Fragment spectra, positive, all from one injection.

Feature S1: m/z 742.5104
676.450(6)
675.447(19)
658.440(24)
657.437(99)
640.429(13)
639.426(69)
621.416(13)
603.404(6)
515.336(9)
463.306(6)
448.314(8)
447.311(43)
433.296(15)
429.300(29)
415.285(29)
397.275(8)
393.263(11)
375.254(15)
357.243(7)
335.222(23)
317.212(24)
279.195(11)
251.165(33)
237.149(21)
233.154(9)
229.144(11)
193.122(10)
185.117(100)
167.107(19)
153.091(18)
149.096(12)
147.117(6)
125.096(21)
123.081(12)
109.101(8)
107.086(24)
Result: [M+NH4]+ of C40H68O11; probably Nigericin, COC1CC(CC2CCC(C)C(C(C)C(=O)O)O2)OC2(OC(C)(C3CCC(C)(C4OC(C5OC(O)(CO)C(C)CC5C)CC4C)O3)CC2C)C1C or a near isomer. Estimated probability 0.87. RT 508 s.
Peaks:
m/z 675.447 C39H63O9+ (loss of CH9NO2)
m/z 657.437 C39H61O8+ (loss of CH11NO3)
m/z 639.426 C39H59O7+
m/z 463.306 C27H43O6+
m/z 447.311 C27H43O5+
m/z 433.296 C26H41O5+
m/z 397.275 C26H37O3+
m/z 393.263 C23H37O5+
m/z 375.254 C23H35O4+
m/z 357.243 C23H33O3+
m/z 335.222 C20H31O4+
m/z 317.212 C20H29O3+
m/z 279.195 C17H27O3+
m/z 251.165 C15H23O3+
m/z 237.149 C14H21O3+
m/z 233.154 C15H21O2+
m/z 229.144 C12H21O4+
m/z 193.122 C12H17O2+
m/z 185.117 C10H17O3+
m/z 167.107 C10H15O2+
m/z 153.091 C9H13O2+
m/z 149.096 C10H13O+
m/z 147.117 C11H15+
m/z 125.096 C8H13O+
m/z 123.081 C8H11O+
m/z 109.101 C8H13+
m/z 107.086 C8H11+
Possible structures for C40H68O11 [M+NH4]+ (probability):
Nigericin, COC1CC(CC2CCC(C)C(C(C)C(=O)O)O2)OC2(OC(C)(C3CCC(C)(C4OC(C5OC(O)(CO)C(C)CC5C)CC4C)O3)CC2C)C1C: 25%
Abierixin, COC1CC(CC(O)CCC(C)C=C(C)C(=O)O)OC2(OC(C)(C3CCC(C)(C4OC(C5OC(O)(CO)C(C)CC5C)CC4C)O3)CC2C)C1C: 10%
COC(=O)C(C)C1OC(CC2CC(O)C(C)C3(O2)OC(C)(C2CCC(C)(C4OC(C5OC(O)(CO)C(C)CC5C)CC4C)O2)CC3C)CCC1C (in silico): 4%
other: 61%

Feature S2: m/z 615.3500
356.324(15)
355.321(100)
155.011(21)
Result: A weak lead: LPI 19:0, C28H55O12P, [M+H]+. Estimated probability 0.64. RT 498 s.
Peaks:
m/z 355.321 C22H43O3+
m/z 155.011 C3H8O5P+

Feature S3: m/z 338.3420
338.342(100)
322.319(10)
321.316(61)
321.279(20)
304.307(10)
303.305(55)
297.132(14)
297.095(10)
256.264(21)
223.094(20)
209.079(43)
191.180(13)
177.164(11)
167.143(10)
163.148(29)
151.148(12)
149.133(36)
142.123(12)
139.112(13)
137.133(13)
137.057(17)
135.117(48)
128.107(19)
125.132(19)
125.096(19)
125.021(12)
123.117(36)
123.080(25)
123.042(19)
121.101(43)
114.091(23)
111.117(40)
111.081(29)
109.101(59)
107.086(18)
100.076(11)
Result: A weak lead: FA 22:1 amide, C22H43NO, [M+H]+. Estimated probability 0.58. RT 489 s.
Peaks:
m/z 338.342 precursor
m/z 321.316 C22H41O+ (loss of NH3)
m/z 303.305 C22H39+ (loss of H2O + NH3)
m/z 256.264 C16H34NO+ (loss of C6H10)
m/z 177.164 C13H21+
m/z 167.143 C11H19O+
m/z 163.148 C12H19+
m/z 151.148 C11H19+
m/z 149.133 C11H17+
m/z 142.123 C8H16NO+
m/z 139.112 C9H15O+
m/z 137.133 C10H17+
m/z 135.117 C10H15+
m/z 128.107 C7H14NO+
m/z 125.132 C9H17+
m/z 125.096 C8H13O+
m/z 123.117 C9H15+
m/z 123.080 C8H11O+
m/z 121.101 C9H13+
m/z 114.091 C6H12NO+
m/z 111.117 C8H15+
m/z 111.081 C7H11O+
m/z 109.101 C8H13+
m/z 107.086 C8H11+
m/z 100.076 C5H10NO+

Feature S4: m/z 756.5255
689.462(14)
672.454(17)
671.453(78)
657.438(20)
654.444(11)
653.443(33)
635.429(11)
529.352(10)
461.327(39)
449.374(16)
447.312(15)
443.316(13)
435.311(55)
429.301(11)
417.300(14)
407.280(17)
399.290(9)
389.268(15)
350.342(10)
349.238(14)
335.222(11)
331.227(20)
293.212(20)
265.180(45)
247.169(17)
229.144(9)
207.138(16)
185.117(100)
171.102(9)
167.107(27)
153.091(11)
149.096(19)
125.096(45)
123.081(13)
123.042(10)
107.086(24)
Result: [M+NH4]+ of C41H70O11; a weak lead is COCC1(O)OC(C2CC(C)C(C3(C)CCC(C4(C)CC(C)C5(OC(CC6CCC(C)C(C(C)C(=O)O)O6)CC(OC)C5C)O4)O3)O2)C(C)CC1C or something close to it. Estimated probability 0.51. RT 511 s.
Peaks:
m/z 689.462 C40H65O9+ (loss of CH9NO2)
m/z 671.453 C40H63O8+ (loss of CH11NO3)
m/z 657.438 C39H61O8+ (loss of C2H13NO3)
m/z 653.443 C40H61O7+
m/z 461.327 C28H45O5+
m/z 447.312 C27H43O5+
m/z 435.311 C26H43O5+
m/z 417.300 C26H41O4+
m/z 407.280 C24H39O5+
m/z 399.290 C26H39O3+
m/z 389.268 C24H37O4+
m/z 350.342 C23H44NO+
m/z 349.238 C21H33O4+
m/z 335.222 C20H31O4+
m/z 331.227 C21H31O3+
m/z 293.212 C18H29O3+
m/z 265.180 C16H25O3+
m/z 247.169 C16H23O2+
m/z 229.144 C12H21O4+
m/z 207.138 C13H19O2+
m/z 185.117 C10H17O3+
m/z 171.102 C9H15O3+
m/z 167.107 C10H15O2+
m/z 153.091 C9H13O2+
m/z 149.096 C10H13O+
m/z 125.096 C8H13O+
m/z 123.081 C8H11O+
m/z 107.086 C8H11+
Possible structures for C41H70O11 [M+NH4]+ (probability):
COC(=O)C(C)C1OC(CC2CC(OC)C(C)C3(O2)OC(C)(C2CCC(C)(C4OC(C5OC(O)(CO)C(C)CC5C)CC4C)O2)CC3C)CCC1C (in silico): 6%
COC1CC(CC2CCC(C)C(C(C)C(=O)O)O2)OC2(OC(C)(C3CCC(C)(C4OC(C5OC(CO)(OC)C(C)CC5C)CC4C)O3)CC2C)C1C: 5%
COCC1(O)OC(C2CC(C)C(C3(C)CCC(C4(C)CC(C)C5(OC(CC6CCC(C)C(C(C)C(=O)O)O6)CC(OC)C5C)O4)O3)O2)C(C)CC1C: 4%
other: 85%

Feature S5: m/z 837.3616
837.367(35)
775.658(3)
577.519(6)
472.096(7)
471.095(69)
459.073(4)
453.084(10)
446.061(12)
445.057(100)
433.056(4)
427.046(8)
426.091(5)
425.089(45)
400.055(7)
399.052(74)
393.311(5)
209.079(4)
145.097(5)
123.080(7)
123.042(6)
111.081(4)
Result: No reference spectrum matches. Formula: undetermined. Fragments with one fitting formula: 145.097 C6H13N2O2+, 123.080 C8H11O+. RT 493 s.

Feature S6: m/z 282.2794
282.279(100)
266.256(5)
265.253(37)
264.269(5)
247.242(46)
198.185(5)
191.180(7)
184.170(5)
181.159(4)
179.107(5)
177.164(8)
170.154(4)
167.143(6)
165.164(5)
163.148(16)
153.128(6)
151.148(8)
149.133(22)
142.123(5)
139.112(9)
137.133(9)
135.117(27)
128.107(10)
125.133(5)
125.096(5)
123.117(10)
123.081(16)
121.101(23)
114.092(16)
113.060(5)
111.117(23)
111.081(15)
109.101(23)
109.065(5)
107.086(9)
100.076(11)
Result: A weak lead: FA 18:1 amide, C18H35NO, [M+H]+. Estimated probability 0.51. RT 499 s.
Peaks:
m/z 282.279 precursor
m/z 265.253 C18H33O+ (loss of NH3)
m/z 264.269 C18H34N+ (loss of H2O)
m/z 247.242 C18H31+ (loss of H2O + NH3)
m/z 198.185 C12H24NO+ (loss of C6H12)
m/z 184.170 C11H22NO+ (loss of C7H14)
m/z 181.159 C12H21O+
m/z 170.154 C10H20NO+
m/z 167.143 C11H19O+
m/z 165.164 C12H21+
m/z 153.128 C10H17O+
m/z 151.148 C11H19+
m/z 149.133 C11H17+
m/z 142.123 C8H16NO+
m/z 139.112 C9H15O+
m/z 137.133 C10H17+
m/z 135.117 C10H15+
m/z 128.107 C7H14NO+
m/z 125.133 C9H17+
m/z 125.096 C8H13O+
m/z 123.117 C9H15+
m/z 123.081 C8H11O+
m/z 121.101 C9H13+
m/z 114.092 C6H12NO+
m/z 111.117 C8H15+
m/z 111.081 C7H11O+
m/z 109.101 C8H13+
m/z 109.065 C7H9O+
m/z 107.086 C8H11+
m/z 100.076 C5H10NO+

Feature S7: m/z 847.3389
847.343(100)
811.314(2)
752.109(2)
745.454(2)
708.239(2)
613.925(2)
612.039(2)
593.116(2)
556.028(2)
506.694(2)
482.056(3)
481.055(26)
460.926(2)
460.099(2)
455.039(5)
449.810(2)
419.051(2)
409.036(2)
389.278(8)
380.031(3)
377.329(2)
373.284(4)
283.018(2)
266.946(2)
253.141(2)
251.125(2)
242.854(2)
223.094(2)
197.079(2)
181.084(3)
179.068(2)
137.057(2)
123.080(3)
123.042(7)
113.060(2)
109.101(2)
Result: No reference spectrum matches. Formula: undetermined. Fragments with one fitting formula: 123.080 C8H11O+, 113.060 C6H9O2+, 109.101 C8H13+. RT 490 s.

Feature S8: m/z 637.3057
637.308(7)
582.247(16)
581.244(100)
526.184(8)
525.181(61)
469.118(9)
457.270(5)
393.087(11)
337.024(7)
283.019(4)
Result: Tentative composition C33H51O8P2+. Estimated probability 0.58. RT 497 s.
Peaks:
m/z 637.308 precursor
m/z 581.244 C29H43O8P2+ (loss of C4H8)
m/z 525.181 C25H35O8P2+
m/z 469.118 C21H27O8P2+
m/z 393.087 C15H23O8P2+
m/z 337.024 C11H15O8P2+
Possible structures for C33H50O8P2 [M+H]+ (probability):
CC(C)(C)c1ccc(OP2(=O)OCC3(CO2)COP(=O)(Oc2ccc(C(C)(C)C)cc2C(C)(C)C)OC3)c(C(C)(C)C)c1: 47%
other: 53%

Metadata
Instrument: Q Exactive
Study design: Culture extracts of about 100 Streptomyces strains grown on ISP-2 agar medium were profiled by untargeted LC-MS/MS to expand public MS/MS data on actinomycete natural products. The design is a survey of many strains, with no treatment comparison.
Sample: run type: pooled QC; method: C18 reversed phase, positive mode DDA, Q Exactive
Project: 100 actinobacteria strains in ISP-2 media
MassIVE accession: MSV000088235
